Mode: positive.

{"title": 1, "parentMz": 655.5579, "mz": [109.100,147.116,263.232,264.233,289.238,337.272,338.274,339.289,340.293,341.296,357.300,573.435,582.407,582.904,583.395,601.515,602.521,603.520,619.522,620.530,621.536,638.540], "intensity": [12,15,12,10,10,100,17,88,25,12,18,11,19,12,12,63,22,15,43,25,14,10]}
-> Best ion formula, uncertain: C38H75N2O6+. This spectrum alone may not be enough to confirm it. (p = 0.68). tR 519 s.
Fragment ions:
  601.515 = C34H69N2O6+ loss of C4H6
  357.300 = C21H41O4+
  339.289 = C21H39O3+
  337.272 = C21H37O3+
  289.238 = C16H33O4+
  264.233 = C17H30NO+
  147.116 = C11H15+
  109.100 = C8H13+

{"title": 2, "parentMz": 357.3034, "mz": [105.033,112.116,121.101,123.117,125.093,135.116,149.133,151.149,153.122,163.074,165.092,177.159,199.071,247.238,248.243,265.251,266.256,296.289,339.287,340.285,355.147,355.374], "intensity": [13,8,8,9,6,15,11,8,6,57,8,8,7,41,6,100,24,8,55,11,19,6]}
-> Tentatively the lipid MG 18:1 (C21H40O4, [M+H]+). (p = 0.53). tR 360 s.
Fragment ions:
  339.287 = C21H39O3+ loss of H2O
  265.251 = C18H33O+ loss of C3H8O3
  247.238 = C18H31+ loss of C3H10O4
  165.092 = C10H13O2+ loss of C11H28O2
  151.149 = C11H19+
  149.133 = C11H17+
  135.116 = C10H15+
  125.093 = C8H13O+
  123.117 = C9H15+
  121.101 = C9H13+
  105.033 = C7H5O+

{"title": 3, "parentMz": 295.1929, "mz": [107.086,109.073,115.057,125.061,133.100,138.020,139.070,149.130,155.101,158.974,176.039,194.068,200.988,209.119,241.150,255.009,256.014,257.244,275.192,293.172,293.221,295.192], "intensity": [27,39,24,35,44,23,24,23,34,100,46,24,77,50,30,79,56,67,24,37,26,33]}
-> Best ion formula, uncertain: C17H27O4+. This scan alone may not settle the call. Much of the strong signal is not assigned to this ion. tR 229 s.

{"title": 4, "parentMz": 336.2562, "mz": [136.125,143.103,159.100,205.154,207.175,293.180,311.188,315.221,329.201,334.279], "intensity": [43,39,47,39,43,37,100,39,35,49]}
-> Best ion formula, uncertain: C20H34NO3+. This scan alone may not settle the call. tR 431 s.

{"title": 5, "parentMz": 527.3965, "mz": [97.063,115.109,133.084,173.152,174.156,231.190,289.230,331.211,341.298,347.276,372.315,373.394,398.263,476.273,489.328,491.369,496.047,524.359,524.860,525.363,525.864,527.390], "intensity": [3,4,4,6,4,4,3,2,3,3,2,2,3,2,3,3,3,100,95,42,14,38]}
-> Best ion formula, uncertain: C28H56NaO7+. This ion alone may not settle the call. Much of the strong signal is not assigned to this ion. tR 495 s.

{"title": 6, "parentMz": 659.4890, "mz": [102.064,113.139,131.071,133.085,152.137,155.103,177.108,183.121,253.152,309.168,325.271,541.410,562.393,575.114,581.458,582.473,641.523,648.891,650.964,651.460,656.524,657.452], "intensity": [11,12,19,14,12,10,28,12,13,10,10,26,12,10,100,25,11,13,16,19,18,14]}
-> Best ion formula, uncertain: C40H67O7+. tR 493 s.

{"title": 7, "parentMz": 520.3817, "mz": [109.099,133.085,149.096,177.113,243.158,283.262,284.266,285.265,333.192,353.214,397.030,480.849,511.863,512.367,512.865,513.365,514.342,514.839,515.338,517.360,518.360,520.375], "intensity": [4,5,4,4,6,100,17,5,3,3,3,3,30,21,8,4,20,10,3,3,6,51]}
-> Best ion formula, uncertain: C25H55NNaO8+. This ion alone may not settle the call. (p = 0.71). tR 443 s.
Fragment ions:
  520.375 = C25H55NNaO8+ precursor
  283.262 = C18H35O2+
  133.085 = C6H13O3+

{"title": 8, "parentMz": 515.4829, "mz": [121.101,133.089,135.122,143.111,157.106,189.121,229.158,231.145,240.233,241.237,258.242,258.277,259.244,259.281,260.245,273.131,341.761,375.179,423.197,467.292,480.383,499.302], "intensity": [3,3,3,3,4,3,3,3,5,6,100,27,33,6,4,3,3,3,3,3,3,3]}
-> Best ion formula, uncertain: C30H63N2O4+. This scan alone may not settle the call. (p = 0.81). tR 330 s.
Fragment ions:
  258.277 = C16H36NO+
  258.242 = C15H32NO2+
  240.233 = C15H30NO+

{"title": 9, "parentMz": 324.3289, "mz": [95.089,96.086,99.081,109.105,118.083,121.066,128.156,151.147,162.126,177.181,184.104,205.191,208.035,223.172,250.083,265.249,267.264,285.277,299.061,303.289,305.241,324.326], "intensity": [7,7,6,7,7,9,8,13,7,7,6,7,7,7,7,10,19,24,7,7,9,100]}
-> Best ion formula, uncertain: C21H42NO+. Possibly formed in the source. tR 382 s.

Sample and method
Sample origin: Homo sapiens
Instrument: maXis
Material: skin swab
Data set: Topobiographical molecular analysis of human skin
